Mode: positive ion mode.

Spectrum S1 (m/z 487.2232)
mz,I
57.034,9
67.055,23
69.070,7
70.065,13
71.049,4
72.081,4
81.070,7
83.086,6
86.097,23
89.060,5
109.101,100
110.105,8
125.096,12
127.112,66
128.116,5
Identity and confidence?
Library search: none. Tentative formulas, best first: C29H31N2O5+ 0.58. Top candidate: [M+H]+ of C29H30N2O5. Assuming C29H31N2O5+: main product ions: 127.112 C8H15O+, 125.096 C8H13O+, 109.101 C8H13+, 86.097 C5H12N+, 83.086 C6H11+, 81.070 C6H9+, 72.081 C4H10N+, 71.049 C4H7O+, 70.065 C4H8N+, 69.070 C5H9+, 67.055 C5H7+, 57.034 C3H5O+. RT = 2.9 min

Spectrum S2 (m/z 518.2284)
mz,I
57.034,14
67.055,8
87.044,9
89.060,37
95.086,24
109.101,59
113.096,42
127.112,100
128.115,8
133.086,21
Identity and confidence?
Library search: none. Tentative formulas, best first: C29H32N3O6+ 0.21. Small ions: 133.086 C6H13O3+, 127.112 C8H15O+, 113.096 C7H13O+, 109.101 C8H13+, 95.086 C7H11+, 89.060 C4H9O2+, 87.044 C4H7O2+, 67.055 C5H7+, 57.034 C3H5O+. RT = 2.9 min

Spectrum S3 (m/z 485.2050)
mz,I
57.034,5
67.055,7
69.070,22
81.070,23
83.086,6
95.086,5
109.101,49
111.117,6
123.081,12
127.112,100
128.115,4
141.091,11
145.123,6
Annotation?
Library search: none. No confident formula. Small ions: 145.123 C8H17O2+, 141.091 C8H13O2+, 127.112 C8H15O+, 123.081 C8H11O+, 111.117 C8H15+, 109.101 C8H13+, 83.086 C6H11+, 81.070 C6H9+, 69.070 C5H9+, 67.055 C5H7+. RT = 3.0 min

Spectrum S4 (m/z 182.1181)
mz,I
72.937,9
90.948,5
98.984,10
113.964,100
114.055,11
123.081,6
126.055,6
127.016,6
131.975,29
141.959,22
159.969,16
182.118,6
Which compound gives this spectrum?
Ion formula probably C10H16NO2+. A better scan would help confirm this. Much of the strong signal is not assigned to this ion. RT = 3.1 min

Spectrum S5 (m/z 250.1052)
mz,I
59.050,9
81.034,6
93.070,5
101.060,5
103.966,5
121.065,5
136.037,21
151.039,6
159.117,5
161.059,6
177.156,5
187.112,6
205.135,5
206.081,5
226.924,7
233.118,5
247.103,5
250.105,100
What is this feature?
Likely formula C11H17NO4 ([M+Na]+, ion C11H17NNaO4+). Likely class: Carboxylic acids and derivatives. This ion alone may not settle the call. Estimated probability 0.90. RT = 3.1 min.
Peak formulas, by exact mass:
m/z 59.050 C3H7O+
m/z 81.034 C5H5O+
m/z 93.070 C7H9+
m/z 101.060 C5H9O2+
m/z 121.065 C8H9O+
m/z 136.037 C5H7NNaO2+
m/z 151.039 C8H7O3+ (C3H10NNaO lost)
m/z 161.059 C10H9O2+ (CH8NNaO2 lost)
m/z 250.105 precursor

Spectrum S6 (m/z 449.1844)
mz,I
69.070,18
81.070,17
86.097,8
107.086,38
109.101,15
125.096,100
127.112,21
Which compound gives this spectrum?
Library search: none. Tentative formulas, best first: C23H30ClN2O5+ 0.08; C22H30N2O6P+ 0.08. Small ions: 127.112 C8H15O+, 125.096 C8H13O+, 109.101 C8H13+, 107.086 C8H11+, 86.097 C5H12N+, 81.070 C6H9+, 69.070 C5H9+. RT = 3.1 min

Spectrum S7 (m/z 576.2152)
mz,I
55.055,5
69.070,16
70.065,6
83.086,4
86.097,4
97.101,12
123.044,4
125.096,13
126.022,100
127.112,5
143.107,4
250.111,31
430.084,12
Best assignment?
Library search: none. No confident formula. Small ions: 125.096 C8H13O+, 97.101 C7H13+, 70.065 C4H8N+, 69.070 C5H9+, 55.055 C4H7+. RT = 3.1 min

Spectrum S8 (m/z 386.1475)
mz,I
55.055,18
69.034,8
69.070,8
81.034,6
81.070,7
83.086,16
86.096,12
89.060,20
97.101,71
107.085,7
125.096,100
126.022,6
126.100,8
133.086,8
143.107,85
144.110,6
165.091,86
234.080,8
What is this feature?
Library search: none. Tentative formulas, best first: C14H28NO9S+ 0.61. Assuming C14H28NO9S+: fragments: 234.080 C9H16NO4S+, 165.091 C10H13O2+, 143.107 C8H15O2+, 133.086 C6H13O3+, 125.096 C8H13O+, 107.085 C8H11+, 97.101 C7H13+, 89.060 C4H9O2+, 83.086 C6H11+, 81.070 C6H9+, 81.034 C5H5O+, 69.070 C5H9+, 69.034 C4H5O+, 55.055 C4H7+. RT = 3.2 min

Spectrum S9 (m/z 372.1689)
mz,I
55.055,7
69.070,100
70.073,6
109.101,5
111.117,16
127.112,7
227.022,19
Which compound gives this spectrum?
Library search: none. Tentative formulas, best first: C14H30NO8S+ 0.27. Small ions: 127.112 C8H15O+, 111.117 C8H15+, 109.101 C8H13+, 69.070 C5H9+, 55.055 C4H7+. RT = 3.2 min

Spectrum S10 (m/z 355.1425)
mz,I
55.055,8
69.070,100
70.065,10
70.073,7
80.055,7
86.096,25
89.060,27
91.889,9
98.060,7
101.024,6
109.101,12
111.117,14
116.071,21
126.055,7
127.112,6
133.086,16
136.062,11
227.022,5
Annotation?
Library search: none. No confident formula. Small ions: 136.062 C5H6N5+, 133.086 C6H13O3+, 127.112 C8H15O+, 126.055 C6H8NO2+, 116.071 C5H10NO2+, 111.117 C8H15+, 109.101 C8H13+, 101.024 C4H5O3+, 98.060 C5H8NO+, 89.060 C4H9O2+, 86.096 C5H12N+, 70.065 C4H8N+, 69.070 C5H9+, 55.055 C4H7+. RT = 3.2 min

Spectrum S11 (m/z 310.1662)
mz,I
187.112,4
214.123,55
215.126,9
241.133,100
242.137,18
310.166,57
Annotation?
Ion formula probably C17H20N5O+. Estimated probability 0.66. RT = 3.2 min.
Peak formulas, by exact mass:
m/z 187.112 C13H15O+
m/z 214.123 C14H16NO+ (C3H4N4 lost)
m/z 241.133 C15H17N2O+ (C2H3N3 lost)
m/z 310.166 precursor
Candidates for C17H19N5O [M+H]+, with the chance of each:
CC(C)(C#N)c1cc(Cn2cncn2)cc(C(C)(C#N)CO)c1: 0.13
CC(C)(C#N)c1cc(Cn2cnnc2)cc(C(C)(C)C#N)c1O (in silico): 0.04
none of these: 0.83

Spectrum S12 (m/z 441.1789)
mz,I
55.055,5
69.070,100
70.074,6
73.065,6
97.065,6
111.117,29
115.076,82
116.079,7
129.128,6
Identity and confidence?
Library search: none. Tentative formulas, best first: C21H30ClN2O6+ 0.16; C25H26N2NaO4+ 0.10. Small ions: 129.128 C8H17O+, 115.076 C6H11O2+, 111.117 C8H15+, 97.065 C6H9O+, 73.065 C4H9O+, 69.070 C5H9+, 55.055 C4H7+. RT = 3.3 min

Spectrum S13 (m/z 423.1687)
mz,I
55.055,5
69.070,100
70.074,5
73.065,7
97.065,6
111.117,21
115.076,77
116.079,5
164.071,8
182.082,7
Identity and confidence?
Ion formula probably C21H28ClN2O5+. This ion alone may not settle the call. Estimated probability 0.78. RT = 3.4 min.
Peak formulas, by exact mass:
m/z 55.055 C4H7+
m/z 69.070 C5H9+
m/z 73.065 C4H9O+
m/z 97.065 C6H9O+
m/z 111.117 C8H15+
m/z 115.076 C6H11O2+
m/z 164.071 C9H10NO2+
m/z 182.082 C9H12NO3+

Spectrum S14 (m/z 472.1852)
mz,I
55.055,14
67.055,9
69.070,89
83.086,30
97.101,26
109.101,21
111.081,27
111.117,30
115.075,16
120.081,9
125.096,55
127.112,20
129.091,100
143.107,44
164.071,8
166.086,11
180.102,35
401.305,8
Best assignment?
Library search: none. Tentative formulas, best first: C18H34NO11S+ 0.25. Small ions: 166.086 C9H12NO2+, 143.107 C8H15O2+, 129.091 C7H13O2+, 127.112 C8H15O+, 125.096 C8H13O+, 120.081 C8H10N+, 115.075 C6H11O2+, 111.117 C8H15+, 111.081 C7H11O+, 109.101 C8H13+, 97.101 C7H13+, 83.086 C6H11+, 69.070 C5H9+, 67.055 C5H7+, 55.055 C4H7+. RT = 3.4 min

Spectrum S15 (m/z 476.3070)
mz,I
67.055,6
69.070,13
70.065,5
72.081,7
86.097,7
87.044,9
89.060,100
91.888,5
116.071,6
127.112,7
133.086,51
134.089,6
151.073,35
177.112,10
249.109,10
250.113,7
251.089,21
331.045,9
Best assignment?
[M+NH4]+ of C20H42O11, probably decaethylene glycol, OCCOCCOCCOCCOCCOCCOCCOCCOCCOCCO. Likely class: Organooxygen compounds. Estimated probability 0.85. RT = 3.5 min.
Peak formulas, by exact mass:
m/z 67.055 C5H7+
m/z 69.070 C5H9+
m/z 87.044 C4H7O2+
m/z 89.060 C4H9O2+
m/z 127.112 C8H15O+
m/z 133.086 C6H13O3+
m/z 177.112 C8H17O4+
Candidates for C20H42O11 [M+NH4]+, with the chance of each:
decaethylene glycol, OCCOCCOCCOCCOCCOCCOCCOCCOCCOCCO: 0.85
none of these: 0.15

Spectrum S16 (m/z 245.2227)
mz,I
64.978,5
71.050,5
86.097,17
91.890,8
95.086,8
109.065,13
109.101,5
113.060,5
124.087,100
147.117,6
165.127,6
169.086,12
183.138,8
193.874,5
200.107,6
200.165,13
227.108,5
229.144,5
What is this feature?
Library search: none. No confident formula. Precursor loses C2H7N to 200.165. Small ions: 95.086 C7H11+, 86.097 C5H12N+, 71.050 C4H7O+. RT = 3.5 min

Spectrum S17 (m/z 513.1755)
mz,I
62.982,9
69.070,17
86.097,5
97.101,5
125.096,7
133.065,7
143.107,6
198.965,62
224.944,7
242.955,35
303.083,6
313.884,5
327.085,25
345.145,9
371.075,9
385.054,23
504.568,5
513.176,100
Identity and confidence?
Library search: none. No confident formula. Small ions: 143.107 C8H15O2+, 125.096 C8H13O+, 97.101 C7H13+, 86.097 C5H12N+, 69.070 C5H9+. RT = 3.6 min

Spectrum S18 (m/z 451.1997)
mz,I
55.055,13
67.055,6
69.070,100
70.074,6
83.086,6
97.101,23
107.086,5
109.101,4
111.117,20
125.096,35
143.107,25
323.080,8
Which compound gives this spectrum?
Ion formula probably C20H35O9S+. This ion alone may not settle the call. Estimated probability 0.63. RT = 3.6 min.
Peak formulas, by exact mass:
m/z 55.055 C4H7+
m/z 67.055 C5H7+
m/z 69.070 C5H9+
m/z 83.086 C6H11+
m/z 97.101 C7H13+
m/z 107.086 C8H11+
m/z 109.101 C8H13+
m/z 111.117 C8H15+
m/z 125.096 C8H13O+
m/z 143.107 C8H15O2+
m/z 323.080 C12H19O8S+

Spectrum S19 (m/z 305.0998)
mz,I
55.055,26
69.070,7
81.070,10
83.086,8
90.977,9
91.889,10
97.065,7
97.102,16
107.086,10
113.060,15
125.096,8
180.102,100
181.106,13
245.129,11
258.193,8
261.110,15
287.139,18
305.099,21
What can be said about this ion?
Ion formula probably C14H18NaO6+. This ion alone may not settle the call. Much of the strong signal is not assigned to this ion. RT = 3.6 min

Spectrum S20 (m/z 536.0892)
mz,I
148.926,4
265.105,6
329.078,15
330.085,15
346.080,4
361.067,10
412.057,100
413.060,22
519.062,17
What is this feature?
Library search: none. Tentative formulas, best first: C23H23ClN3O8S+ 0.19. Precursor loses NH3 to 519.062. RT = 3.6 min

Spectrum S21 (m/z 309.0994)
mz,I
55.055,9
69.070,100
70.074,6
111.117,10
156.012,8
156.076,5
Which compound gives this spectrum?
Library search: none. No confident formula. Small ions: 111.117 C8H15+, 69.070 C5H9+, 55.055 C4H7+. RT = 3.6 min

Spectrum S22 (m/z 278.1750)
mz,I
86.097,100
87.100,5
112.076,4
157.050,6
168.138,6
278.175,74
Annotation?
[M+H]+ of C16H23NO3, probably O=C(CCCCc1ccc(O)c(O)c1)N1CCCCC1. Likely class: Piperidines. Estimated probability 0.80. RT = 3.6 min.
Peak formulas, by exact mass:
m/z 86.097 C5H12N+
m/z 112.076 C6H10NO+
m/z 168.138 C10H18NO+
m/z 278.175 precursor
Candidates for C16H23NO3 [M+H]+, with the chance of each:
O=C(CCCCc1ccc(O)c(O)c1)N1CCCCC1: 0.80
none of these: 0.20

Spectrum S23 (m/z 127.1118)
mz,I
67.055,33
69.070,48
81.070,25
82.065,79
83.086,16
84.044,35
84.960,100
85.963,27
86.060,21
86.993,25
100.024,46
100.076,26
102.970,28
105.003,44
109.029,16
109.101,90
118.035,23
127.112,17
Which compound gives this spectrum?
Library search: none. No confident formula. Precursor loses H2O to 109.101, C2H6O to 81.070. Small ions: 109.101 C8H13+, 83.086 C6H11+, 82.065 C5H8N+, 81.070 C6H9+, 69.070 C5H9+, 67.055 C5H7+. RT = 3.7 min

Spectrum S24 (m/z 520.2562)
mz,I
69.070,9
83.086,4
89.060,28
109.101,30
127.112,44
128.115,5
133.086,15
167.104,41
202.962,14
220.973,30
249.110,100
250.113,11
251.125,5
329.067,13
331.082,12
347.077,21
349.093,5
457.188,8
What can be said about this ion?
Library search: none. No confident formula. Small ions: 133.086 C6H13O3+, 127.112 C8H15O+, 109.101 C8H13+, 89.060 C4H9O2+, 69.070 C5H9+. RT = 3.7 min

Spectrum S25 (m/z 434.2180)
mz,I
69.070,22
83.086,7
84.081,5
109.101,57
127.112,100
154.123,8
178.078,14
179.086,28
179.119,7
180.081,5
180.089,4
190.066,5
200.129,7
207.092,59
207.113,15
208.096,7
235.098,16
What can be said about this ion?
The ion is C24H28N5O3+. Likely class: Carboxylic acids and derivatives. A better scan would help confirm this. Estimated probability 0.91. RT = 3.7 min.
Peak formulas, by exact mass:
m/z 69.070 C5H9+
m/z 83.086 C6H11+
m/z 84.081 C5H10N+
m/z 109.101 C8H13+
m/z 127.112 C8H15O+
m/z 154.123 C9H16NO+
m/z 178.078 C14H10+•
m/z 179.086 C14H11+
m/z 179.119 C10H15N2O+
m/z 180.081 C13H10N+
m/z 190.066 C14H8N+
m/z 200.129 C10H18NO3+
m/z 207.092 C14H11N2+
m/z 207.113 C11H15N2O2+
m/z 235.098 C14H11N4+
Candidates, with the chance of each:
Valeryl-4-hydroxyvalsartan, CC(O)CCC(=O)N(Cc1ccc(-c2ccccc2-c2nn[nH]n2)cc1)C(C(=O)O)C(C)C as [M+H-H2O]+: 0.30
C=CCCC(=O)N(Cc1ccc(-c2ccccc2-c2nn[nH]n2)cc1)C(C(=O)O)C(C)C as [M+H]+: 0.11
none of these: 0.59

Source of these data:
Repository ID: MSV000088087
